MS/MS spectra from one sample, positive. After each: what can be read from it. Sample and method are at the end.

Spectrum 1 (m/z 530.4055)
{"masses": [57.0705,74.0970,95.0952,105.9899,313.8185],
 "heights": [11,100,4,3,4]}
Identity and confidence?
Tentative composition C26H58NO9+. What was isolated is the M+2 isotope of that ion. Estimated probability 0.59. Eluted at 9.9 min.

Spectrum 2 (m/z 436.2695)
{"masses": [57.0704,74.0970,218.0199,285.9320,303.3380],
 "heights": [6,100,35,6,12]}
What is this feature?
Fragments with one fitting formula: 74.0970 C4H12N+, 57.0704 C4H9+. Eluted at 9.1 min.

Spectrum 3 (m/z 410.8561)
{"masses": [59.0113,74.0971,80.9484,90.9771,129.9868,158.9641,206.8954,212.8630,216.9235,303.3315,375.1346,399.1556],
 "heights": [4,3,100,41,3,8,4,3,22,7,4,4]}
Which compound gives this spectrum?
Reads as inorganic or metal-containing ion. Estimated probability 0.80. Eluted at 12.0 min.

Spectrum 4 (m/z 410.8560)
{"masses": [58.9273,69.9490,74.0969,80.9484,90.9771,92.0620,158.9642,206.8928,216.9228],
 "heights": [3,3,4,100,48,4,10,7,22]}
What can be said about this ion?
Reads as inorganic or metal-containing ion. Estimated probability 0.80. Eluted at 12.3 min.

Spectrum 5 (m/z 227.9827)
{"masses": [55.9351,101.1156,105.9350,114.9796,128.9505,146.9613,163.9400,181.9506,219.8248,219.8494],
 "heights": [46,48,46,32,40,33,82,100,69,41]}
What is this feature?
Reads as inorganic or metal-containing ion. Estimated probability 0.65. Eluted at 14.0 min.

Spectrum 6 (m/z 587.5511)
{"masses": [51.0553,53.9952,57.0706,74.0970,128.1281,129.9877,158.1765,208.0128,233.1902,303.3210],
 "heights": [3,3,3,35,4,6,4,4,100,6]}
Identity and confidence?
Formula candidates: C38H71N2O2+ (50% of fragment height). Top candidate: [M+H]+ of C38H70N2O2. If C38H71N2O2+: fragments: 233.1902 C16H25O+, 74.0970 C4H12N+. Eluted at 12.0 min.

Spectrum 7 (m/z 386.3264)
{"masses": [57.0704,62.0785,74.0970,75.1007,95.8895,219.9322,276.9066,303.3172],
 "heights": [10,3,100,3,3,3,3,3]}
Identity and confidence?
Tentative composition C22H44NO4+. Estimated probability 0.87. Eluted at 9.2 min.
Fragment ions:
- 57.0704: C4H9+
- 74.0970: C4H12N+

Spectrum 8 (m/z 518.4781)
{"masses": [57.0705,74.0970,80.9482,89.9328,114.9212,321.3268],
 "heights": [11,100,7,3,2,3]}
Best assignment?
Fragments with one fitting formula: 74.0970 C4H12N+, 57.0705 C4H9+. Formula candidates: C30H64NO5+ (64% of fragment height). Eluted at 11.4 min.

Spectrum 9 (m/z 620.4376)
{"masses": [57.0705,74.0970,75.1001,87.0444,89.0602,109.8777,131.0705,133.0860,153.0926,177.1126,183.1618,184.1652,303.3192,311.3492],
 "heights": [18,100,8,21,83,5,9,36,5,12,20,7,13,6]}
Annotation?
Fragments with one fitting formula: 133.0860 C6H13O3+, 131.0705 C6H11O3+, 89.0602 C4H9O2+, 87.0444 C4H7O2+, 74.0970 C4H12N+. Possible markers: 133.0860 (polyethylene glycol unit), 89.0602 (polyethylene glycol unit). Formula candidates: C32H62NO10+ (67% of fragment height). Eluted at 9.6 min.

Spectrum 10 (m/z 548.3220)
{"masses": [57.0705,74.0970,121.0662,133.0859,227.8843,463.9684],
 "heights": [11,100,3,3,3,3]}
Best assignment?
Fragments with one fitting formula: 74.0970 C4H12N+. Formula candidates: C30H46NO8+ (59% of fragment height). Eluted at 8.0 min.

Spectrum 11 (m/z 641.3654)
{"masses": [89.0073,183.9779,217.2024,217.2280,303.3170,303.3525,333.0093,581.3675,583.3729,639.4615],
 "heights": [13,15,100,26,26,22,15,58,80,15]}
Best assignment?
Tentative composition C32H58KO10+. This ion alone may not settle the call. Eluted at 10.0 min.

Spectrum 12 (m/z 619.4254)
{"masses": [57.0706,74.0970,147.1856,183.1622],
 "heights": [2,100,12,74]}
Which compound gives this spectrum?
Fragments with one fitting formula: 74.0970 C4H12N+. Formula candidates: C42H55N2O2+ (80% of fragment height). Eluted at 10.9 min.

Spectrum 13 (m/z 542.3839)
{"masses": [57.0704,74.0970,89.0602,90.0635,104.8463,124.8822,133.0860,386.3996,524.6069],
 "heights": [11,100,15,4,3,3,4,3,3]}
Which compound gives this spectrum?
Formula candidates: C33H52NO5+ (68% of fragment height). If C33H52NO5+: fragment formulas: 74.0970 C4H12N+, 57.0704 C4H9+. Eluted at 10.9 min.

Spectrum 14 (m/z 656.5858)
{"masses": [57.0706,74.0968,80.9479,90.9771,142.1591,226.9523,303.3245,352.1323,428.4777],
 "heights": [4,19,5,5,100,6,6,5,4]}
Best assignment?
Fragments with one fitting formula: 142.1591 C9H20N+, 74.0968 C4H12N+. Eluted at 12.8 min.

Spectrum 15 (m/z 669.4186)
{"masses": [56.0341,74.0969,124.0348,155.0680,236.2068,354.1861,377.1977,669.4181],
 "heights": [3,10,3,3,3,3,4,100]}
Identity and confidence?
Composition C34H62NaO11+; not identified further. This ion alone may not settle the call. Eluted at 9.6 min.

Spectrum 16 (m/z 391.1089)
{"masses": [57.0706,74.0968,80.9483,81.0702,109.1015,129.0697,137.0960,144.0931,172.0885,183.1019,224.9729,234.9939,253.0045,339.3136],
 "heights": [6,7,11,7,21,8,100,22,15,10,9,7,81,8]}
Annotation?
Fragments with one fitting formula: 137.0960 C9H13O+, 129.0697 C10H9+, 109.1015 C8H13+, 81.0702 C6H9+, 74.0968 C4H12N+. Eluted at 10.2 min.

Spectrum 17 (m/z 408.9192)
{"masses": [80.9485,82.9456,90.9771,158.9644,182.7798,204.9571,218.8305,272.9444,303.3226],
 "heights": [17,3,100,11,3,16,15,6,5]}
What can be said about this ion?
Reads as inorganic or metal-containing ion. Estimated probability 0.80. Eluted at 14.0 min.

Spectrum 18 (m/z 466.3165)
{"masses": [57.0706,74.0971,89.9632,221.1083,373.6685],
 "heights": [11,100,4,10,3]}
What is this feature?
Tentative composition C26H44NO6+. Estimated probability 0.56. Eluted at 8.5 min.
Fragment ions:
- 57.0706: C4H9+
- 74.0971: C4H12N+

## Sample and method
Source given for the study: environmental samples
Mass spectrometer: Q Exactive
Method: LC-MS/MS positive mode, Q Exactive
Setting: shipboard incubation experiment
Material: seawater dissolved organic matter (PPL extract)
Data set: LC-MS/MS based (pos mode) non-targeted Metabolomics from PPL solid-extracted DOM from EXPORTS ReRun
